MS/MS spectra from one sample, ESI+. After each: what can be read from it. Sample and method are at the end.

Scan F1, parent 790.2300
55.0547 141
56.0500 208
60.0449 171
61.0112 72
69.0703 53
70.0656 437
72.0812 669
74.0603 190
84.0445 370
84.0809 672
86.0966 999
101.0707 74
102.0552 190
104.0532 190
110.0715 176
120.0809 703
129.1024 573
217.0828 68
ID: Low-mass fragments fit 129.1024 C6H13N2O+, 120.0809 C8H10N+, 110.0715 C5H8N3+, 102.0552 C4H8NO2+, 101.0707 C4H9N2O+, 86.0966 C5H12N+, 84.0809 C5H10N+, 84.0445 C4H6NO+, 74.0603 C3H8NO+, 72.0812 C4H10N+, 70.0656 C4H8N+, 69.0703 C5H9+, 60.0449 C2H6NO+, 56.0500 C3H6N+, 55.0547 C4H7+. Commonly read as 120.0809 (phenylalanine immonium), 110.0715 (histidine immonium), 86.0966 (leucine or isoleucine immonium), though other structures fit. Observed at 4.5 min.

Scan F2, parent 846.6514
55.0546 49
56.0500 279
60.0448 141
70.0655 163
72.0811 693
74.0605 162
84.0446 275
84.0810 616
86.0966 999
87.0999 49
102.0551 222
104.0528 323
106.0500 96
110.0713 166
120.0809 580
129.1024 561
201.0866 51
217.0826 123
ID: Low-mass fragments fit 129.1024 C6H13N2O+, 120.0809 C8H10N+, 110.0713 C5H8N3+, 106.0500 C3H8NO3+, 102.0551 C4H8NO2+, 86.0966 C5H12N+, 84.0810 C5H10N+, 84.0446 C4H6NO+, 74.0605 C3H8NO+, 72.0811 C4H10N+, 70.0655 C4H8N+, 60.0448 C2H6NO+, 56.0500 C3H6N+. Commonly read as 120.0809 (phenylalanine immonium), 110.0713 (histidine immonium), 86.0966 (leucine or isoleucine immonium), though other structures fit. Observed at 4.5 min.

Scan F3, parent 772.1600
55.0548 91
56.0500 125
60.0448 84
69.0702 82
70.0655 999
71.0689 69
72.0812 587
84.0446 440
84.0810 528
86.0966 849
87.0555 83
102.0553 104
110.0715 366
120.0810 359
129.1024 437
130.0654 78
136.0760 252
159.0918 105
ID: Low-mass fragments fit 159.0918 C10H11N2+, 136.0760 C8H10NO+, 130.0654 C9H8N+, 129.1024 C6H13N2O+, 120.0810 C8H10N+, 110.0715 C5H8N3+, 102.0553 C4H8NO2+, 87.0555 C3H7N2O+, 86.0966 C5H12N+, 84.0810 C5H10N+, 84.0446 C4H6NO+, 72.0812 C4H10N+, 70.0655 C4H8N+, 69.0702 C5H9+, 60.0448 C2H6NO+, 56.0500 C3H6N+, 55.0548 C4H7+. Commonly read as 136.0760 (tyrosine immonium), 120.0810 (phenylalanine immonium), 110.0715 (histidine immonium), though other structures fit. Observed at 4.8 min.

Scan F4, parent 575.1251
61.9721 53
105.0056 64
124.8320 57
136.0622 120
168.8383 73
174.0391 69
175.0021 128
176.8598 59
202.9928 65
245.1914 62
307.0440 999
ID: Ranked ion formulas (unconfirmed): C16H29N6O13P2+ (74% of fragment height). Low-mass fragments fit 136.0622 C5H6N5+. Observed at 0.3 min.

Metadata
Sample origin: Mus musculus
Mass spectrometer: Q Exactive
Run details: material: esophagus; method: reverse phase C18, positive ESI, Q Exactive; extract: methanol-water (1:1)
Dataset: ABX 3D Mouse Plates 1-16
